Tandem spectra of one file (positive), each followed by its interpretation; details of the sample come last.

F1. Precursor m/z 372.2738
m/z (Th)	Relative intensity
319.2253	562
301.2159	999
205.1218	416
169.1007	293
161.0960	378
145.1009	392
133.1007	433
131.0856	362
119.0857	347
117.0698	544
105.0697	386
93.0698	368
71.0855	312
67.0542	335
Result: Tentatively 13,14-dihydro-15-keto-PGF2alpha (LMFA03010027), CCCCCC(=O)CCC1C(O)CC(O)C1CC=CCCCC(=O)O or a related isomer (C20H34O5, [M+NH4]+). (p = 0.58). Elutes at 358 s.
Candidates for C20H34O5 [M+NH4]+, with the chance of each: 13,14-dihydro-15-keto-PGF2alpha (LMFA03010027), CCCCCC(=O)CCC1C(O)CC(O)C1CC=CCCCC(=O)O, p=40%; 6-beta-Prostaglandin I1, CCCCCC(O)C=CC1C(O)CC2OC(CCCCC(=O)O)CC21, p=20%; something else, p=40%
Assigned peaks: m/z 67.0542 C5H7+; m/z 71.0855 C5H11+; m/z 93.0698 C7H9+; m/z 105.0697 C8H9+; m/z 117.0698 C9H9+; m/z 119.0857 C9H11+; m/z 131.0856 C10H11+; m/z 133.1007 C10H13+; m/z 145.1009 C11H13+; m/z 161.0960 C11H13O+; m/z 169.1007 C13H13+; m/z 301.2159 C20H29O2+ loss of H9NO3; m/z 319.2253 C20H31O3+ loss of 2 H2O + NH3

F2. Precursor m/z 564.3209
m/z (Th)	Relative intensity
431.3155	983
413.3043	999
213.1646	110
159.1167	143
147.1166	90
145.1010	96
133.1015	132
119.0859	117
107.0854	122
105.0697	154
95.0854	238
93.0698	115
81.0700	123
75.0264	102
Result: Ion C27H50NO9S+, likely [M+NH4]+ of C27H46O9S; structure open. Elutes at 360 s.

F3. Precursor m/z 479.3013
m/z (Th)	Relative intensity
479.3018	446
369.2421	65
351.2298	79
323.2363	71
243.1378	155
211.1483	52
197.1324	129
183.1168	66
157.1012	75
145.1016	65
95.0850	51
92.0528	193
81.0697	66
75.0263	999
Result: Ion C27H44NO4S+, likely [M+H]+ of C27H43NO4S; structure open. What was isolated is the M+1 isotope of that ion. (p = 0.84). Elutes at 361 s.

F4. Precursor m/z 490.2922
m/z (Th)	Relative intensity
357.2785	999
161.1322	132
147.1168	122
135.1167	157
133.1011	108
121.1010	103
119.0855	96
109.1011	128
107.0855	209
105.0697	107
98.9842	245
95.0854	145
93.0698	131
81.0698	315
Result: Tentative composition C24H45NO7P+. (p = 0.58). Elutes at 364 s.
Assigned peaks: m/z 81.0698 C6H9+; m/z 93.0698 C7H9+; m/z 95.0854 C7H11+; m/z 98.9842 H4O4P+; m/z 105.0697 C8H9+; m/z 107.0855 C8H11+; m/z 109.1011 C8H13+; m/z 119.0855 C9H11+; m/z 121.1010 C9H13+; m/z 133.1011 C10H13+; m/z 135.1167 C10H15+; m/z 147.1168 C11H15+; m/z 161.1322 C12H17+

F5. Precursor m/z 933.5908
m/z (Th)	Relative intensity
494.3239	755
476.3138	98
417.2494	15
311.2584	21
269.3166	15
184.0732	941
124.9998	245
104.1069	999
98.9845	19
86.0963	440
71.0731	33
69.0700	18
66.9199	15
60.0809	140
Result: Low-mass fragments fit 104.1069 C5H14NO+, 86.0963 C5H12N+, 60.0809 C3H10N+. Elutes at 430 s.

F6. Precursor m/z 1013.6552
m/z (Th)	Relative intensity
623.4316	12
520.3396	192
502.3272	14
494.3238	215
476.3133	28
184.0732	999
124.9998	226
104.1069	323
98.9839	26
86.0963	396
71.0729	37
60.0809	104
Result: Probably LPC 16:0, C24H50NO7P, as [2M+Na]+. Another ion of the same compound would help confirm this. (p = 0.78). Elutes at 435 s.
Assigned peaks: m/z 60.0809 C3H10N+; m/z 86.0963 C5H12N+; m/z 104.1069 C5H14NO+

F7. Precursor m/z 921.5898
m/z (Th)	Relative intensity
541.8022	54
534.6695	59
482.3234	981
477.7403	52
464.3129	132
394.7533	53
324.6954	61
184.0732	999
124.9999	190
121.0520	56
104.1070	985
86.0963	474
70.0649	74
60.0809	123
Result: Low-mass fragments fit 104.1070 C5H14NO+, 86.0963 C5H12N+, 70.0649 C4H8N+, 60.0809 C3H10N+. Elutes at 438 s.

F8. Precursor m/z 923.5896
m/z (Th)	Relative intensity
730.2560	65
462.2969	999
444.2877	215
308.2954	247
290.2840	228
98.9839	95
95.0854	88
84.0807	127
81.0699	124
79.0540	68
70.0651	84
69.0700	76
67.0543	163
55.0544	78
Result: A weak lead: LPE O-18:3, C23H44NO6P, [2M+H]+. Another ion of the same compound would help confirm this. (p = 0.54). Elutes at 451 s.
Assigned peaks: m/z 55.0544 C4H7+; m/z 67.0543 C5H7+; m/z 69.0700 C5H9+; m/z 70.0651 C4H8N+; m/z 79.0540 C6H7+; m/z 81.0699 C6H9+; m/z 84.0807 C5H10N+; m/z 95.0854 C7H11+; m/z 98.9839 H4O4P+; m/z 290.2840 C20H36N+; m/z 308.2954 C20H38NO+; m/z 462.2969 C23H45NO6P+

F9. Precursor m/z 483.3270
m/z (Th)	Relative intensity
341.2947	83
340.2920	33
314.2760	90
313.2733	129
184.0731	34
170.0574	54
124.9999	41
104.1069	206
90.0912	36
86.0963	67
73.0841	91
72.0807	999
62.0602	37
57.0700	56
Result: Low-mass fragments fit 104.1069 C5H14NO+, 86.0963 C5H12N+, 72.0807 C4H10N+, 57.0700 C4H9+. Elutes at 464 s.

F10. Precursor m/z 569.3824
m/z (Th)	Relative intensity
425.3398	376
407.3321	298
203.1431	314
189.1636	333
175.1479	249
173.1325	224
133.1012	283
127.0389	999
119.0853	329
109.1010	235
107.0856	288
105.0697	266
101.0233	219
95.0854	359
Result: Tentative composition C35H53O6+. (p = 0.74). Elutes at 477 s.
Assigned peaks: m/z 95.0854 C7H11+; m/z 101.0233 C4H5O3+; m/z 105.0697 C8H9+; m/z 107.0856 C8H11+; m/z 109.1010 C8H13+; m/z 119.0853 C9H11+; m/z 127.0389 C6H7O3+; m/z 133.1012 C10H13+; m/z 173.1325 C13H17+; m/z 175.1479 C13H19+; m/z 189.1636 C14H21+; m/z 203.1431 C14H19O+; m/z 407.3321 C29H43O+; m/z 425.3398 C29H45O2+

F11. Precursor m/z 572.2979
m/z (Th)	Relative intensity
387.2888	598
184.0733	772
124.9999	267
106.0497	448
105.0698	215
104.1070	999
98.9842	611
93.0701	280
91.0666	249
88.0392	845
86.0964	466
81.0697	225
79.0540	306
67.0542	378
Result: A weak lead: LPS 22:5, C28H46NO9P, [M+H]+. (p = 0.64). Elutes at 480 s.
Assigned peaks: m/z 67.0542 C5H7+; m/z 79.0540 C6H7+; m/z 81.0697 C6H9+; m/z 86.0964 C5H12N+; m/z 88.0392 C3H6NO2+; m/z 93.0701 C7H9+; m/z 98.9842 H4O4P+; m/z 104.1070 C5H14NO+; m/z 105.0698 C8H9+; m/z 106.0497 C3H8NO3+; m/z 124.9999 C2H6O4P+; m/z 184.0733 C5H15NO4P+; m/z 387.2888 C25H39O3+

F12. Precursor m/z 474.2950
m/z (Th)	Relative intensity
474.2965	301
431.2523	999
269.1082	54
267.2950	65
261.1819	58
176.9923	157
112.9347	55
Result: Tentative composition C22H46NNaO6P+. (p = 0.87). Elutes at 484 s.
Assigned peaks: m/z 176.9923 C3H7NaO5P+; m/z 431.2523 C20H41NaO6P+ loss of C2H5N; m/z 474.2965 precursor

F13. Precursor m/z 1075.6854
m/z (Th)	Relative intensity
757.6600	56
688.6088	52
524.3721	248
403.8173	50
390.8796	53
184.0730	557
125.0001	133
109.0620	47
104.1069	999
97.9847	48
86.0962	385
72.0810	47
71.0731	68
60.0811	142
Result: Low-mass fragments fit 104.1069 C5H14NO+, 86.0962 C5H12N+, 60.0811 C3H10N+. Elutes at 494 s.

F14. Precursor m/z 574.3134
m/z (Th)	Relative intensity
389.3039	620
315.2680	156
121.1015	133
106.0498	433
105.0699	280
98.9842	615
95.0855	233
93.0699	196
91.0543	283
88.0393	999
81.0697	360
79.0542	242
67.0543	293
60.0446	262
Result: A weak lead: LPS 22:4, C28H48NO9P, [M+H]+. (p = 0.67). Elutes at 521 s.
Assigned peaks: m/z 60.0446 C2H6NO+; m/z 67.0543 C5H7+; m/z 79.0542 C6H7+; m/z 81.0697 C6H9+; m/z 88.0393 C3H6NO2+; m/z 91.0543 C7H7+; m/z 93.0699 C7H9+; m/z 95.0855 C7H11+; m/z 98.9842 H4O4P+; m/z 105.0699 C8H9+; m/z 106.0498 C3H8NO3+; m/z 121.1015 C9H13+; m/z 315.2680 C22H35O+; m/z 389.3039 C25H41O3+

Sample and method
Organism or sample type: Mus musculus
Mass spectrometer: Q Exactive
This injection: extract: 70% methanol; genotype: Baat knockout; material: cecum
Data set: BAAT knockout mouse metabolome
Tags: Mouse, bile acid, BAAT
Repository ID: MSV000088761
